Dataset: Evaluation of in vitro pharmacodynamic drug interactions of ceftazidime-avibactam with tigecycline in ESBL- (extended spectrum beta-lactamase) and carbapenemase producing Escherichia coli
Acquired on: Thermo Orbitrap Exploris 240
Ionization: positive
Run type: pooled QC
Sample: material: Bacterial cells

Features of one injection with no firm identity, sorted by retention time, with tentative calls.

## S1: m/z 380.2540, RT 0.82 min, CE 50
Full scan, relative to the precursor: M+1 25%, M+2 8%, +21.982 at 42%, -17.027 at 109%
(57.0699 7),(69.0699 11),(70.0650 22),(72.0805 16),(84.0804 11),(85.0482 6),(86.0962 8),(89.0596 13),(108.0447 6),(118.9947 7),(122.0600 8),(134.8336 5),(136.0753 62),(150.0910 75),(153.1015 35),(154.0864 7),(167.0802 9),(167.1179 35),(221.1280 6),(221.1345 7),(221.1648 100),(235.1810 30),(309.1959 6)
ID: Ion formula probably C20H34N3O4+. Estimated probability 0.68.
Peak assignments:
309.1959 = C20H25N2O+ (H9NO3 lost)
235.1810 = C14H23N2O+
221.1648 = C13H21N2O+
221.1280 = C12H17N2O2+
167.1179 = C9H15N2O+
154.0864 = C8H12NO2+
153.1015 = C8H13N2O+
150.0910 = C9H12NO+
136.0753 = C8H10NO+
122.0600 = C7H8NO+
108.0447 = C6H6NO+
86.0962 = C5H12N+
84.0804 = C5H10N+
72.0805 = C4H10N+
70.0650 = C4H8N+
69.0699 = C5H9+
57.0699 = C4H9+

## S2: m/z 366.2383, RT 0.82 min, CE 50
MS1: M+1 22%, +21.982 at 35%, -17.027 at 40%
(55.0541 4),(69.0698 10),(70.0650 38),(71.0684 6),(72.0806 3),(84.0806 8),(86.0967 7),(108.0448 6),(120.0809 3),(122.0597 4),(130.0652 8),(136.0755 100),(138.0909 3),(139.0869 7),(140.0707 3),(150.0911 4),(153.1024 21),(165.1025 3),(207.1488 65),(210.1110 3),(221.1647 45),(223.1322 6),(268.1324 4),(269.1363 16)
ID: Ion formula probably C19H32N3O4+. Another ion of the same compound would help confirm this. Estimated probability 0.83.
Peak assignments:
269.1363 = C12H19N3O4+•
223.1322 = C13H19O3+
221.1647 = C13H21N2O+
207.1488 = C12H19N2O+
153.1024 = C8H13N2O+
139.0869 = C7H11N2O+
136.0755 = C8H10NO+
130.0652 = C9H8N+
122.0597 = C7H8NO+
108.0448 = C6H6NO+
86.0967 = C5H12N+
84.0806 = C5H10N+
70.0650 = C4H8N+
69.0698 = C5H9+
55.0541 = C4H7+

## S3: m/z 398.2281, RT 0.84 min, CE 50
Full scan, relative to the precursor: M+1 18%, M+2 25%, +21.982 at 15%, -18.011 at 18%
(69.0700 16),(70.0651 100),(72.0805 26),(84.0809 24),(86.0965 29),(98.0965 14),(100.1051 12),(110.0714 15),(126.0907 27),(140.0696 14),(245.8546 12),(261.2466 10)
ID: Ion formula probably C19H32N3O6+. Another ion of the same compound would help confirm this. Estimated probability 0.80.
Peak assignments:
140.0696 = C7H10NO2+
126.0907 = C7H12NO+
110.0714 = C5H8N3+
98.0965 = C6H12N+
86.0965 = C5H12N+
84.0809 = C5H10N+
72.0805 = C4H10N+
70.0651 = C4H8N+
69.0700 = C5H9+

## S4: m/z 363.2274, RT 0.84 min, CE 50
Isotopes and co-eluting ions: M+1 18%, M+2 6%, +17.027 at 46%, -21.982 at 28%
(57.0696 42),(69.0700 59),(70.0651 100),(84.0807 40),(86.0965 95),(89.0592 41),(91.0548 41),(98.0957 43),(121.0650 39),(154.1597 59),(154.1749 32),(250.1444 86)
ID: Ion formula probably C20H31N2O4+. Estimated probability 0.88.
Peak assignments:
250.1444 = C14H20NO3+
154.1597 = C10H20N+
121.0650 = C8H9O+
98.0957 = C6H12N+
91.0548 = C7H7+
86.0965 = C5H12N+
84.0807 = C5H10N+
70.0651 = C4H8N+
69.0700 = C5H9+
57.0696 = C4H9+

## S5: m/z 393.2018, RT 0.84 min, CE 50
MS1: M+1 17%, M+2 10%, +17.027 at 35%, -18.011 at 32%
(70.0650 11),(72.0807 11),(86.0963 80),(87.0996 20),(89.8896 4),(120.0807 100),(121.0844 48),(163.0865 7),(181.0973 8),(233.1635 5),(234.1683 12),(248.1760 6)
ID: Small ions: 120.0807 C8H10N+, 86.0963 C5H12N+, 72.0807 C4H10N+, 70.0650 C4H8N+. Possible markers: 120.0807 (phenylalanine immonium), 86.0963 (leucine or isoleucine immonium). No formula scored well. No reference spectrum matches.

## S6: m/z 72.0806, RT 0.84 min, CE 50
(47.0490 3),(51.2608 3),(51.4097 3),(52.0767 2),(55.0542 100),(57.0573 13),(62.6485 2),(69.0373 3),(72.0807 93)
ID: Ion formula C4H10N+; adduct and structure open. Estimated probability 1.00.
Peak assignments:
72.0807 = precursor
55.0542 = C4H7+ (NH3 lost)

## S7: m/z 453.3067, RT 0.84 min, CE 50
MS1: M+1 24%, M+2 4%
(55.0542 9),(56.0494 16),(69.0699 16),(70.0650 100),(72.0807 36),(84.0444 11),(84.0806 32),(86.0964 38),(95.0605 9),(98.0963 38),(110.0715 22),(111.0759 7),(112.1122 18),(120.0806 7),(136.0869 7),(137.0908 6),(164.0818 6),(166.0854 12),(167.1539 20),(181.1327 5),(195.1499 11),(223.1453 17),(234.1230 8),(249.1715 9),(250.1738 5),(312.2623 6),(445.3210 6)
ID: Tentative formulas, best first: C23H41N4O5+ (score 0.68, explains 84%). Top candidate: [M+H]+ of C23H40N4O5. Assuming C23H41N4O5+: fragments: 249.1715 C13H21N4O+, 234.1230 C12H16N3O2+, 195.1499 C11H19N2O+, 181.1327 C10H17N2O+, 167.1539 C10H19N2+, 166.0854 C9H12NO2+, 164.0818 C8H10N3O+, 136.0869 C7H10N3+, 120.0806 C8H10N+, 112.1122 C7H14N+, 110.0715 C5H8N3+, 98.0963 C6H12N+, 95.0605 C5H7N2+, 86.0964 C5H12N+, 84.0806 C5H10N+, 84.0444 C4H6NO+, 72.0807 C4H10N+, 70.0650 C4H8N+, 69.0699 C5H9+, 56.0494 C3H6N+, 55.0542 C4H7+. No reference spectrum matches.

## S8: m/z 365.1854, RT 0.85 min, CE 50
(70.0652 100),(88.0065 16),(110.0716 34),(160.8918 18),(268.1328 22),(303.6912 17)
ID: Likely formula C22H24N2O3 ([M+H]+, ion C22H25N2O3+). This scan alone may not settle the call. Estimated probability 0.77.
Peak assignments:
268.1328 = C17H18NO2+ (C5H7NO lost)
70.0652 = C4H8N+

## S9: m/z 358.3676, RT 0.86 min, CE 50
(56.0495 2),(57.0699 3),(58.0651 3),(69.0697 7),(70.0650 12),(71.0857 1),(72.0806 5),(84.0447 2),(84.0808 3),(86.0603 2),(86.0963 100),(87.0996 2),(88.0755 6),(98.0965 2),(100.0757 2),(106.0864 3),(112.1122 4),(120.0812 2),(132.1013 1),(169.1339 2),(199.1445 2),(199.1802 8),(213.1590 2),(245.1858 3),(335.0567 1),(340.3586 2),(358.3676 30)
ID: Ion formula C22H48NO2+; adduct and structure open. This scan alone may not settle the call. Estimated probability 0.98. The spectrum may be mixed.
Peak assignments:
358.3676 = precursor
112.1122 = C7H14N+
88.0755 = C4H10NO+
86.0963 = C5H12N+
72.0806 = C4H10N+
70.0650 = C4H8N+
69.0697 = C5H9+

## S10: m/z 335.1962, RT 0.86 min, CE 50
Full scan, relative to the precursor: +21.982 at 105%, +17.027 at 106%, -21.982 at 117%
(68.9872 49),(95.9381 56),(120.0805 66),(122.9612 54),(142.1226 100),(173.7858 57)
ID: Ion formula probably C18H27N2O4+. Much of the strong signal is not assigned to this ion.

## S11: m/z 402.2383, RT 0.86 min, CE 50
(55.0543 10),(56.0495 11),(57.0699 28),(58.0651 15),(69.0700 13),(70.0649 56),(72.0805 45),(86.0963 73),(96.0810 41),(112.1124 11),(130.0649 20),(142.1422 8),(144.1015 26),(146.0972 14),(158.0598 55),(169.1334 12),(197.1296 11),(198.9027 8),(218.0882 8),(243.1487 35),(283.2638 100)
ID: Small ions: 169.1334 C9H17N2O+, 144.1015 C7H14NO2+, 130.0649 C9H8N+, 112.1124 C7H14N+, 96.0810 C6H10N+, 86.0963 C5H12N+, 72.0805 C4H10N+, 70.0649 C4H8N+, 69.0700 C5H9+, 58.0651 C3H8N+, 57.0699 C4H9+, 56.0495 C3H6N+, 55.0543 C4H7+. Possible markers: 130.0649 (indole methylene), 86.0963 (leucine or isoleucine immonium), 70.0649 (proline immonium). No formula scored well. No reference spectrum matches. The spectrum may be mixed.

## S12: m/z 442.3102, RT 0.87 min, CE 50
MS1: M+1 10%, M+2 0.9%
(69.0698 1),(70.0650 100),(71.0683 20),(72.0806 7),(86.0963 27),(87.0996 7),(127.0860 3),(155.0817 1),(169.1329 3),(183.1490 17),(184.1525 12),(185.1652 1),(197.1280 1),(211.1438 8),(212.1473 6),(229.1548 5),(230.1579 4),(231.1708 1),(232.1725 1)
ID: Likely formula C22H40N4O5 ([M+H]+, ion C22H41N4O5+). The selected precursor is its M+1 isotope peak. Estimated probability 0.92.

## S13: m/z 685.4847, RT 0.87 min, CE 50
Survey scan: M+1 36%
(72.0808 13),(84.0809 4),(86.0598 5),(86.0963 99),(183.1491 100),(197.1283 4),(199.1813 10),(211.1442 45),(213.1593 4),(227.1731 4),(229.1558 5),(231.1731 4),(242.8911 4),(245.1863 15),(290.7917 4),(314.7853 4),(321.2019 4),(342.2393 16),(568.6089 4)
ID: Small ions: 86.0963 C5H12N+, 86.0598 C4H8NO+, 72.0808 C4H10N+. Possible markers: 86.0963 (leucine or isoleucine immonium). Tentative formulas, best first: C33H69N2O12+ (score 0.15, explains 74%). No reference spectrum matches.

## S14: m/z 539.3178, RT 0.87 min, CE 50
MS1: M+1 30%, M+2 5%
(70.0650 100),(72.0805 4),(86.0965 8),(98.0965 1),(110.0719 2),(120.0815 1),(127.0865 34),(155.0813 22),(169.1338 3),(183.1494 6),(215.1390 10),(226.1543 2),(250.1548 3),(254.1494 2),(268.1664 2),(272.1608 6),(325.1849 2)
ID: [M+H]+ of C25H42N6O7; a weak lead is CCC(C)C(NC(=O)C1CCCN1C(=O)CN)C(=O)NCC(=O)N1CCCC1C(=O)NC(C(=O)O)C(C)C or something close to it. Estimated probability 0.52.
Peak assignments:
272.1608 = C12H22N3O4+
215.1390 = C10H19N2O3+
183.1494 = C10H19N2O+
155.0813 = C7H11N2O2+
127.0865 = C6H11N2O+
86.0965 = C5H12N+
72.0805 = C4H10N+
70.0650 = C4H8N+
Possible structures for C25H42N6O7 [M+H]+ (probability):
CCC(C)C(NC(=O)C1CCCN1C(=O)CN)C(=O)NCC(=O)N1CCCC1C(=O)NC(C(=O)O)C(C)C 0.18
CC(C)CC(NC(=O)C1CCCN1C(=O)CN)C(=O)NCC(=O)N1CCCC1C(=O)NC(C(=O)O)C(C)C (in silico) 0.05
none of these 0.77

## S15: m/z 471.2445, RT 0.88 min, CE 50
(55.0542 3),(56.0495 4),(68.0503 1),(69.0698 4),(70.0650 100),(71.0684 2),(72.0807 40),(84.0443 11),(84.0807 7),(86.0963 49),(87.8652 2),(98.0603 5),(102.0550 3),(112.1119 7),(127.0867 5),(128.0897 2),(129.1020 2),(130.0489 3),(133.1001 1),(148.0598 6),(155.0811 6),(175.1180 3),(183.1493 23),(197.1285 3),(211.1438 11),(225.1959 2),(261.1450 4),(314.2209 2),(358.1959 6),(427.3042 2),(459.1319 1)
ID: Likely formula C21H34N4O8 ([M+H]+, ion C21H35N4O8+). Estimated probability 0.87. The spectrum may be mixed.
Peak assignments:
261.1450 = C11H21N2O5+
211.1438 = C11H19N2O2+
183.1493 = C10H19N2O+
155.0811 = C7H11N2O2+
148.0598 = C5H10NO4+
127.0867 = C6H11N2O+
112.1119 = C7H14N+
98.0603 = C5H8NO+
86.0963 = C5H12N+
84.0807 = C5H10N+
84.0443 = C4H6NO+
72.0807 = C4H10N+
70.0650 = C4H8N+
69.0698 = C5H9+
56.0495 = C3H6N+
Possible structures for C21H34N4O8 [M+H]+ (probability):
CCC(C)C(NC(=O)C1CCC(=O)N1)C(=O)NC(C(=O)NC(CCC(=O)O)C(=O)O)C(C)C (in silico) 0.15
CC(C)CC(NC(=O)C1CCC(=O)N1)C(=O)NC(C(=O)NC(CCC(=O)O)C(=O)O)C(C)C (in silico) 0.03
none of these 0.82

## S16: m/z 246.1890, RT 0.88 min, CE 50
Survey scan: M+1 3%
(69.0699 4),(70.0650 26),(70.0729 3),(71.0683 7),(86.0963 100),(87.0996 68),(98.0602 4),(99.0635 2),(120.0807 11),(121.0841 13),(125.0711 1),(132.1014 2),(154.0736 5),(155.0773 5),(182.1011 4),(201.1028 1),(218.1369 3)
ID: Ion formula C12H25N2O3+; adduct and structure open. The selected precursor is its M+1 isotope peak. Estimated probability 0.97.
